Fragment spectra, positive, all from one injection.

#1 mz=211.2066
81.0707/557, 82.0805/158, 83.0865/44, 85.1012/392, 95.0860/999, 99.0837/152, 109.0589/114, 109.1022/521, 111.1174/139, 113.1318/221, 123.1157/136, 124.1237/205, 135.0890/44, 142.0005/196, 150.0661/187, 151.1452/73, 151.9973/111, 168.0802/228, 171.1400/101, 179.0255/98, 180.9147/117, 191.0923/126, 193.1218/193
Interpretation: Ion formula probably C14H27O+. (p = 0.88). tR 9.5 min.
Chance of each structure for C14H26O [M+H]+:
  0.09 5-(3,3-dimethyl-2-bicyclo[2.2.1]heptanyl)pentan-2-ol, CC(O)CCCC1C2CCC(C2)C1(C)C
  0.04 Sandalore, CC1=CCC(CCC(C)C(C)O)C1(C)C
  0.87 other
Fragment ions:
  81.0707: C6H9+
  85.1012: C6H13+
  95.0860: C7H11+
  109.1022: C8H13+
  111.1174: C8H15+

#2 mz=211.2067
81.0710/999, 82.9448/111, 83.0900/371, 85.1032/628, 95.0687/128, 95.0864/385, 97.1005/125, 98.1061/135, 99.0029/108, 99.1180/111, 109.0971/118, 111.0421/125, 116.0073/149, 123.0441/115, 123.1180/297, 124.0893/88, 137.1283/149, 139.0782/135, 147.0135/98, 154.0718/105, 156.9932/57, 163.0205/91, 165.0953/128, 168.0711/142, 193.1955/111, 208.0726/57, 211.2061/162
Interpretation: Ion formula probably C14H27O+. Much of the strong signal is not assigned to this ion. tR 9.5 min.

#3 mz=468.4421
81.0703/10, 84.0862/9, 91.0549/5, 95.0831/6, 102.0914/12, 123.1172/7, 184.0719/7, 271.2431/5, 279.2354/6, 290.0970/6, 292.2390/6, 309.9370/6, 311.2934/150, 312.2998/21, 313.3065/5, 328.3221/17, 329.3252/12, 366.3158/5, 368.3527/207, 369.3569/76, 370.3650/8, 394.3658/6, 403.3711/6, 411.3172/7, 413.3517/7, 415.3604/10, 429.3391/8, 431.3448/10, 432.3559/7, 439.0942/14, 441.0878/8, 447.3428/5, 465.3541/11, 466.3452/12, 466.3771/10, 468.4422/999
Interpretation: The ion is C29H58NO3+. A better scan would help confirm this. tR 9.5 min.

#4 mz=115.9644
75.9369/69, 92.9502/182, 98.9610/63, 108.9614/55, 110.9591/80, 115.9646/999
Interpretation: Likely inorganic or metal-containing ion. (p = 0.65). tR 9.5 min.

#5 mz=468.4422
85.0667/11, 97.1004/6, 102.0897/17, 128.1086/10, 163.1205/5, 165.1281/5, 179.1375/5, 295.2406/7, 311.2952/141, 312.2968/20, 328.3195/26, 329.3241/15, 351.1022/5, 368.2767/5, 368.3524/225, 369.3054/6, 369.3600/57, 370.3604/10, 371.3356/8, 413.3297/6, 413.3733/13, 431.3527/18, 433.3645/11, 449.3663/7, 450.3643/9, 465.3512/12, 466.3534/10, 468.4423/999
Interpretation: The ion is C29H58NO3+. A better scan would help confirm this. (p = 0.91). tR 9.5 min.
Fragment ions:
  128.1086: C7H14NO+
  311.2952: C20H39O2+
  368.3524: C23H46NO2+
  468.4423: C29H58NO3+ (precursor)

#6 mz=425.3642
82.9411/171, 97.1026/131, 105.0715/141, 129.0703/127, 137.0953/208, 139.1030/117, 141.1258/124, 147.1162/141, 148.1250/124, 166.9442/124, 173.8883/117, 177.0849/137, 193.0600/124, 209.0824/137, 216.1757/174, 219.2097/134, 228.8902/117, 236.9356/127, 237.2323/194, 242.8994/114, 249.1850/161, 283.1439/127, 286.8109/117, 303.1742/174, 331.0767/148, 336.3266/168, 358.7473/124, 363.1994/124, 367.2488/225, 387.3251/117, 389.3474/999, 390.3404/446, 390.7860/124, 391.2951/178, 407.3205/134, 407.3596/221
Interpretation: The ion is C26H49O4+. A better scan would help confirm this. Much of the strong signal is not assigned to this ion. tR 9.5 min.

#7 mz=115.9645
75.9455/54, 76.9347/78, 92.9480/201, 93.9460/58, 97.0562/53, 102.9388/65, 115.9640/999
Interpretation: Likely inorganic or metal-containing ion. A better scan would help confirm this. (p = 0.74). tR 9.6 min.

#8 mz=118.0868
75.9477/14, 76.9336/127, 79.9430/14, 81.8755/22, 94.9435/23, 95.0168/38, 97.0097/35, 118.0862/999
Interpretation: Ion formula probably C5H12NO2+. tR 9.6 min.

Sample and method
Sample origin: Homo sapiens
Instrument: maXis 4G
Preparation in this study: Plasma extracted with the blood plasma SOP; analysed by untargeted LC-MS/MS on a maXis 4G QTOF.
Material: blood plasma
Clinical group: healthy
Dataset: Nobel twin study blood plasma
